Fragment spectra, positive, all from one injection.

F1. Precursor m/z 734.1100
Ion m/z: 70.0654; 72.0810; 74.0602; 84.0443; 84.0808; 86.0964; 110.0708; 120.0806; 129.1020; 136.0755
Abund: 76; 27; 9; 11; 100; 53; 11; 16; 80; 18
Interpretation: Fragments with one fitting formula: 136.0755 C8H10NO+, 129.1020 C6H13N2O+, 120.0806 C8H10N+, 110.0708 C5H8N3+, 86.0964 C5H12N+, 84.0808 C5H10N+, 84.0443 C4H6NO+, 74.0602 C3H8NO+, 72.0810 C4H10N+, 70.0654 C4H8N+. Possible markers: 136.0755 (tyrosine immonium), 120.0806 (phenylalanine immonium), 86.0964 (leucine or isoleucine immonium). It comes off at 3.4 min.

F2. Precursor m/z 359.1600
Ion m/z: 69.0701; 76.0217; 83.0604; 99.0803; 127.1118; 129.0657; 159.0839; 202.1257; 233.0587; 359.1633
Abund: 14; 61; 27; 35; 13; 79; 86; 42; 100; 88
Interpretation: Ranked ion formulas (unconfirmed): C14H28N2NaO5S+, score 0.09. Fragments with one fitting formula: 129.0657 C5H9N2O2+, 127.1118 C8H15O+, 99.0803 C6H11O+, 83.0604 C4H7N2+, 69.0701 C5H9+. It comes off at 3.3 min.

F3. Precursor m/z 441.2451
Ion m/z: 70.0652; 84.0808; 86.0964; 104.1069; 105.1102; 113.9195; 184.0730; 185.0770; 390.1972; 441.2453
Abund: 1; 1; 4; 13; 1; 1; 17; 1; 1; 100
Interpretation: Tentatively the lipid PC 11:0 (C19H38NO8P, [M+H]+). What was isolated is the M+1 isotope of that ion. It comes off at 3.5 min.

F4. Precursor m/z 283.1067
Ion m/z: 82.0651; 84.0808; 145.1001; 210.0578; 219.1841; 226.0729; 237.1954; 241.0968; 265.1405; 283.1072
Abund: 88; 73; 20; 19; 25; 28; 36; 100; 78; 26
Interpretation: Precursor loses C2H2O to 241.0968. Fragments with one fitting formula: 84.0808 C5H10N+, 82.0651 C5H8N+. Possible markers: 84.0808 (lysine or pipecolate immonium). It comes off at 3.6 min.

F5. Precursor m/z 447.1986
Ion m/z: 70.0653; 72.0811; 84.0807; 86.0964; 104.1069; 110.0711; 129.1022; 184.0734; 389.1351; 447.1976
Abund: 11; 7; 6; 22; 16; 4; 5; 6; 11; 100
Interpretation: Fragments with one fitting formula: 129.1022 C6H13N2O+, 110.0711 C5H8N3+, 104.1069 C5H14NO+, 86.0964 C5H12N+, 84.0807 C5H10N+, 72.0811 C4H10N+, 70.0653 C4H8N+. Possible markers: 110.0711 (histidine immonium), 104.1069 (choline), 84.0807 (lysine or pipecolate immonium). It comes off at 3.2 min.

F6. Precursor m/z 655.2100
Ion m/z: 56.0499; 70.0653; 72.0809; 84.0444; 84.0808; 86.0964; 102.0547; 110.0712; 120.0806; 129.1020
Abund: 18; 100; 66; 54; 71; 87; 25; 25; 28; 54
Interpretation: Fragments with one fitting formula: 129.1020 C6H13N2O+, 120.0806 C8H10N+, 110.0712 C5H8N3+, 102.0547 C4H8NO2+, 86.0964 C5H12N+, 84.0808 C5H10N+, 84.0444 C4H6NO+, 72.0809 C4H10N+, 70.0653 C4H8N+, 56.0499 C3H6N+. Possible markers: 120.0806 (phenylalanine immonium), 110.0712 (histidine immonium), 84.0808 (lysine or pipecolate immonium). It comes off at 3.8 min.

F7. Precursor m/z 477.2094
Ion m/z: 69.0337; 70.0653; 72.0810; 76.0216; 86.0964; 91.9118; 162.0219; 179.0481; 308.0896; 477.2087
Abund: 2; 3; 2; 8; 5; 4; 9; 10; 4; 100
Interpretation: Fragments with one fitting formula: 86.0964 C5H12N+, 72.0810 C4H10N+, 70.0653 C4H8N+, 69.0337 C4H5O+. Possible markers: 86.0964 (leucine or isoleucine immonium), 70.0653 (proline immonium). It comes off at 3.4 min.

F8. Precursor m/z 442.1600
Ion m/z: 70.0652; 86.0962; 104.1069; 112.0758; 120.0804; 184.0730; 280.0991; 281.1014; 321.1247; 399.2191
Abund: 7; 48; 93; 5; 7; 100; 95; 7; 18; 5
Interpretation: Ranked ion formulas (unconfirmed): C22H24N3O7+, score 0.83. The first would be C22H23N3O7 as [M+H]+. If C22H24N3O7+: fragment formulas: 120.0804 C8H10N+, 112.0758 C6H10NO+, 104.1069 C5H14NO+, 86.0962 C5H12N+, 70.0652 C4H8N+. It comes off at 3.2 min.

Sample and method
Source: Mus musculus
Instrument: Q Exactive
Preparation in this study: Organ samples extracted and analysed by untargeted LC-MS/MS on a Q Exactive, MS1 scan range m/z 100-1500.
Material: thymus
Sex: female
Dataset: ABX 3D Mouse Plates 22-28
